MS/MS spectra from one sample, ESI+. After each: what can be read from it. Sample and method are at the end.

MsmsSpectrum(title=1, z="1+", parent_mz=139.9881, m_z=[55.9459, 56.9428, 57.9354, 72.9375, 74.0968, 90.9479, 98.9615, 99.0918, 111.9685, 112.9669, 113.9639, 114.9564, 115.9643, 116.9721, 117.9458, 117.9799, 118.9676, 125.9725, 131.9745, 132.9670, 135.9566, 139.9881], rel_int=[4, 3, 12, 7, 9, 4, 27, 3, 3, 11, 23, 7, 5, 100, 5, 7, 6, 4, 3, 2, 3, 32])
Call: Reads as inorganic or metal-containing ion. Retention 361 s.

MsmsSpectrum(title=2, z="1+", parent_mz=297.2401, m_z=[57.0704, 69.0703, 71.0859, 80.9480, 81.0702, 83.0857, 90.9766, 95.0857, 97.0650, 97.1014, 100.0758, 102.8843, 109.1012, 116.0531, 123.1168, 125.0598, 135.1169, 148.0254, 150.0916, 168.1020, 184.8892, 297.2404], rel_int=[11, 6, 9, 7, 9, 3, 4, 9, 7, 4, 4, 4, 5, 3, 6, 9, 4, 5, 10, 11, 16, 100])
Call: Ion formula C16H34NaO3+; adduct and structure open. This ion alone may not settle the call. Retention 356 s.

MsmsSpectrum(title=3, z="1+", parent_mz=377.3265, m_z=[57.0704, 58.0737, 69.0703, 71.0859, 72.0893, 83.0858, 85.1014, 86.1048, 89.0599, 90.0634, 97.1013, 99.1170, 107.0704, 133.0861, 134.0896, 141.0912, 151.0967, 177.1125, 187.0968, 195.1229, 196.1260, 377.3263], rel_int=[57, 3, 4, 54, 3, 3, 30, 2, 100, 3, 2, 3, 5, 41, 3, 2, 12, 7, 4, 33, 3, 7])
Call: Tentatively 2-[2-[2-(2-tridecoxyethoxy)ethoxy]ethoxy]ethanol, CCCCCCCCCCCCCOCCOCCOCCOCCO or a related isomer (C21H44O5, [M+H]+). Class: Organooxygen compounds. Retention 355 s.
Structure candidates for C21H44O5 [M+H]+, most likely first: 2-[2-[2-(2-tridecoxyethoxy)ethoxy]ethoxy]ethanol, CCCCCCCCCCCCCOCCOCCOCCOCCO, p=58% | other, p=42%
Peaks: 57.0704: C4H9+ | 71.0859: C5H11+ | 85.1014: C6H13+ | 107.0704: C4H11O3+ | 151.0967: C6H15O4+ | 195.1229: C8H19O5+ | 377.3263: precursor

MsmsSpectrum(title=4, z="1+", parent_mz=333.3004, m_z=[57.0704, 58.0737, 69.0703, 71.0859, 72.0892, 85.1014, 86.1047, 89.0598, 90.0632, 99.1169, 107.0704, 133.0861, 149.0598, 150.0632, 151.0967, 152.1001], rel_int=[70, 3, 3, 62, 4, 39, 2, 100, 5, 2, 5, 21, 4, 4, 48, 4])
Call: Tentatively 2-[2-(2-tridecoxyethoxy)ethoxy]ethanol, CCCCCCCCCCCCCOCCOCCOCCO or a related isomer (C19H40O4, [M+H]+). Class: Organooxygen compounds. Retention 356 s.
Structure candidates for C19H40O4 [M+H]+, most likely first: 2-[2-(2-tridecoxyethoxy)ethoxy]ethanol, CCCCCCCCCCCCCOCCOCCOCCO, p=65% | 2-[2-[2-(11-methyldodecoxy)ethoxy]ethoxy]ethanol, CC(C)CCCCCCCCCCOCCOCCOCCO, p=4% | other, p=31%
Peaks: 57.0704: C4H9+ | 71.0859: C5H11+ | 85.1014: C6H13+ | 107.0704: C4H11O3+ | 151.0967: C6H15O4+

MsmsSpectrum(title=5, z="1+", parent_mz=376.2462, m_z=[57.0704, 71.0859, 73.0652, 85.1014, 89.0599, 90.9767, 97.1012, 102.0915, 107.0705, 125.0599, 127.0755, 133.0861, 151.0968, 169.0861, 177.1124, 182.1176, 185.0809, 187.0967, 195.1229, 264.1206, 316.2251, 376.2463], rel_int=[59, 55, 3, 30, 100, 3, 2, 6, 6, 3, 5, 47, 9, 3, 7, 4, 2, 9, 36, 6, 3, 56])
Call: Likely formula C20H35NO4 ([M+Na]+, ion C20H35NNaO4+). Retention 353 s.
Peaks: 57.0704: C4H9+ | 71.0859: C5H11+ | 85.1014: C6H13+ | 102.0915: C5H12NO+ | 107.0705: C4H11O3+ | 127.0755: C7H11O2+ | 151.0968: C6H15O4+ | 182.1176: C10H16NO2+ | 187.0967: C9H15O4+ | 264.1206: C12H19NNaO4+ | 376.2463: precursor

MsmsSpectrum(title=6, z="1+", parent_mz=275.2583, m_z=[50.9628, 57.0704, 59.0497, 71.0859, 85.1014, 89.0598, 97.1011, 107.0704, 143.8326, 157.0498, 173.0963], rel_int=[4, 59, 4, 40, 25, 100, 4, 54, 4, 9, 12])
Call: [M+H]+ of C16H34O3; probably 2-(2-dodecoxyethoxy)ethanol, CCCCCCCCCCCCOCCOCCO or a near isomer. Retention 355 s.
Structure candidates for C16H34O3 [M+H]+, most likely first: 2-(2-dodecoxyethoxy)ethanol, CCCCCCCCCCCCOCCOCCO, p=76% | other, p=24%
Peaks: 57.0704: C4H9+ | 71.0859: C5H11+ | 85.1014: C6H13+ | 97.1011: C7H13+ | 107.0704: C4H11O3+

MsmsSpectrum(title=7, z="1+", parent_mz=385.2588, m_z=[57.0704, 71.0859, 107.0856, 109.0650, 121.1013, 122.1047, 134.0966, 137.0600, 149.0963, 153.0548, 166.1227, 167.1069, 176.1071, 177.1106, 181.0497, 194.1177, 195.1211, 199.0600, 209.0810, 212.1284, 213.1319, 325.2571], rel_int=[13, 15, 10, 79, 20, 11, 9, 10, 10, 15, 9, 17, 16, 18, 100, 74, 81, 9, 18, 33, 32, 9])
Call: Ion formula probably C21H37O6+. Retention 354 s.
Peaks: 57.0704: C4H9+ | 71.0859: C5H11+ | 107.0856: C8H11+ | 109.0650: C7H9O+ | 121.1013: C9H13+ | 137.0600: C8H9O2+ | 149.0963: C10H13O+ | 153.0548: C8H9O3+ | 167.1069: C10H15O2+ | 181.0497: C9H9O4+ | 199.0600: C9H11O5+ | 209.0810: C11H13O4+

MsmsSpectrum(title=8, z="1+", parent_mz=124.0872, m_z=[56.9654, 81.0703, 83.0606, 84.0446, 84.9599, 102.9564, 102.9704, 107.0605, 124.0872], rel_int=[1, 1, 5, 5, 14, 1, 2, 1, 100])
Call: Ion formula probably C6H10N3+. The call may need more than this one scan. Retention 362 s.

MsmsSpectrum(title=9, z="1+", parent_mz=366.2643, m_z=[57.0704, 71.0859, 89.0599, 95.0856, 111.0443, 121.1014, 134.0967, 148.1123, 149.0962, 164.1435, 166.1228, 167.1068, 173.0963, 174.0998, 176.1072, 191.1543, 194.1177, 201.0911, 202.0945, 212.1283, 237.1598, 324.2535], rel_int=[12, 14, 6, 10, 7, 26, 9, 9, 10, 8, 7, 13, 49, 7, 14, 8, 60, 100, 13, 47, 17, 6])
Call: Likely formula C21H35NO4 ([M+H]+, ion C21H36NO4+). Retention 363 s.
Peaks: 57.0704: C4H9+ | 71.0859: C5H11+ | 95.0856: C7H11+ | 111.0443: C6H7O2+ | 121.1014: C9H13+ | 134.0967: C9H12N+ | 148.1123: C10H14N+ | 149.0962: C10H13O+ | 164.1435: C11H18N+ | 166.1228: C10H16NO+ | 167.1068: C10H15O2+ | 173.0963: C12H13O+ | 176.1072: C11H14NO+ | 194.1177: C11H16NO2+ | 201.0911: C13H13O2+ | 212.1283: C11H18NO3+ | 324.2535: C19H34NO3+ (C2H2O lost)

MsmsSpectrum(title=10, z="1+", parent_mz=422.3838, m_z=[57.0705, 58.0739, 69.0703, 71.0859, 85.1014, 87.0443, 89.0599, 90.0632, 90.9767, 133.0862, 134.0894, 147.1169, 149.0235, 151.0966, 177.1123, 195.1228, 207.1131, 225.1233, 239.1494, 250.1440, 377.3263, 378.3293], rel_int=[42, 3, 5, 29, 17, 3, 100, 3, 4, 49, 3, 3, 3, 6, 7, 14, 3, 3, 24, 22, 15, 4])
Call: Tentatively 2-[2-[2-(2-pentadecoxyethoxy)ethoxy]ethoxy]ethanol, CCCCCCCCCCCCCCCOCCOCCOCCOCCO or a related isomer (C23H48O5, [M+NH4]+). Class: Organooxygen compounds. Retention 355 s.
Structure candidates for C23H48O5 [M+NH4]+, most likely first: 2-[2-[2-(2-pentadecoxyethoxy)ethoxy]ethoxy]ethanol, CCCCCCCCCCCCCCCOCCOCCOCCOCCO, p=56% | other, p=44%
Peaks: 57.0705: C4H9+ | 69.0703: C5H9+ | 71.0859: C5H11+ | 85.1014: C6H13+ | 151.0966: C6H15O4+ | 195.1228: C8H19O5+ | 377.3263: C21H45O5+ (C2H7N lost)

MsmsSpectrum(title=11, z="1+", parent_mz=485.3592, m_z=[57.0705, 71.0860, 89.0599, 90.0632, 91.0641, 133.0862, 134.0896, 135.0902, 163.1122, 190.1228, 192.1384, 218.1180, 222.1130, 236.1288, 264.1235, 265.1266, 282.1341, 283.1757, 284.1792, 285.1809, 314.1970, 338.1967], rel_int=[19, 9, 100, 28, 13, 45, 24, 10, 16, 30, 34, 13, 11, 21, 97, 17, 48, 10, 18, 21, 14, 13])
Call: Tentative formulas, best first: C26H49N2O6+ (score 0.19, explains 60%). Fragments with one fitting formula: 163.1122 C11H15O+, 133.0862 C6H13O3+, 89.0599 C4H9O2+, 71.0860 C5H11+. Commonly read as 133.0862 (polyethylene glycol unit), 89.0599 (polyethylene glycol unit), though other structures fit. Retention 365 s.

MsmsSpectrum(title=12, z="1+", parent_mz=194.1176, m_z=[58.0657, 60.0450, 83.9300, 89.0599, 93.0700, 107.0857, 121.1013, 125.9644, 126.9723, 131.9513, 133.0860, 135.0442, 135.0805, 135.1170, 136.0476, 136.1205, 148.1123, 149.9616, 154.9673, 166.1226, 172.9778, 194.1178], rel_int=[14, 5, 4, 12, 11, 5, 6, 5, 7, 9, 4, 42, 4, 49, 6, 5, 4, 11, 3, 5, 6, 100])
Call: Ion formula probably C11H16NO2+. Retention 364 s.
Structure candidates, most likely first: (3-carboxyphenyl)methyl-trimethylazanium, C[N+](C)(C)Cc1cccc(C(=O)O)c1 as [M]+, p=30% | (4-carboxyphenyl)methyl-trimethylazanium, C[N+](C)(C)Cc1ccc(C(=O)O)cc1 as [M]+, p=17% | 1,3-Benzodioxolylbutanamine, CCC(N)Cc1ccc2c(c1)OCO2 as [M+H]+, p=7% | other, p=46%
Peaks: 58.0657: C3H8N+ | 60.0450: C2H6NO+ | 93.0700: C7H9+ | 107.0857: C8H11+ (C3H5NO2 lost) | 121.1013: C9H13+ (C2H3NO2 lost) | 135.0442: C8H7O2+ (C3H9N lost) | 135.0805: C9H11O+ (C2H5NO lost) | 135.1170: C10H15+ (CHNO2 lost) | 148.1123: C10H14N+ (CH2O2 lost) | 166.1226: C10H16NO+ (CO lost) | 194.1178: precursor

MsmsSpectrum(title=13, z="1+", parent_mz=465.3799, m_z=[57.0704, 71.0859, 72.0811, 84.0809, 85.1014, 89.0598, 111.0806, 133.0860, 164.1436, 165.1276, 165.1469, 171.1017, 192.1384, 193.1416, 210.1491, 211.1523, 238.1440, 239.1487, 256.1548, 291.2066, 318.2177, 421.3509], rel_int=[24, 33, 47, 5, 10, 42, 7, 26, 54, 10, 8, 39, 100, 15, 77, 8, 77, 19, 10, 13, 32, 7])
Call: Fragments with one fitting formula: 171.1017 C9H15O3+, 165.1276 C11H17O+, 164.1436 C11H18N+, 133.0860 C6H13O3+, 111.0806 C7H11O+, 89.0598 C4H9O2+, 85.1014 C6H13+, 84.0809 C5H10N+, 72.0811 C4H10N+, 71.0859 C5H11+, 57.0704 C4H9+. Commonly read as 133.0860 (polyethylene glycol unit), 89.0598 (polyethylene glycol unit), though other structures fit. Retention 357 s.

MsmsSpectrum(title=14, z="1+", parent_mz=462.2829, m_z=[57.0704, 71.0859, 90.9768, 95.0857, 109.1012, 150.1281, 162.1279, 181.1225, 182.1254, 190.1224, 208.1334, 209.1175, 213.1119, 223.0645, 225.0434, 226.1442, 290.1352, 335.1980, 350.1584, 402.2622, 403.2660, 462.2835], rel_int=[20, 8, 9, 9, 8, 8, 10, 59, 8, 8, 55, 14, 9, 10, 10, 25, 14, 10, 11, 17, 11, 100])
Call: Mass differences fit C2H4O2 to 402.2622. Fragments with one fitting formula: 162.1279 C11H16N+, 150.1281 C10H16N+, 109.1012 C8H13+, 95.0857 C7H11+, 71.0859 C5H11+, 57.0704 C4H9+. Retention 358 s.

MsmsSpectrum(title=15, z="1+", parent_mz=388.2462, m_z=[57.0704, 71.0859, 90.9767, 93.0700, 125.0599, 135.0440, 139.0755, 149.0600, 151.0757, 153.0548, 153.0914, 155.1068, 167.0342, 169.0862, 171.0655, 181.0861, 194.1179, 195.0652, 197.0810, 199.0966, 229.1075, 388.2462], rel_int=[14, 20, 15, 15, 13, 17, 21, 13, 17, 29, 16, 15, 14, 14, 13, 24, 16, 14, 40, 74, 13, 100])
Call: Fragments with one fitting formula: 171.0655 C8H11O4+, 169.0862 C9H13O3+, 155.1068 C9H15O2+, 153.0914 C9H13O2+, 153.0548 C8H9O3+, 151.0757 C9H11O2+, 125.0599 C7H9O2+, 93.0700 C7H9+, 71.0859 C5H11+, 57.0704 C4H9+. Retention 359 s.

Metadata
Sample origin: Mus musculus
Acquired on: Q Exactive
Study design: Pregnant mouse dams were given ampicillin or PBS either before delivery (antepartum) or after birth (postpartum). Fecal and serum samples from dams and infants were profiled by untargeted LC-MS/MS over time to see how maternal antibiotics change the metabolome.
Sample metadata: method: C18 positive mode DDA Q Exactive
Dataset: Maternal Infant Mouse Antibiotics
Tags: antibiotics, milk
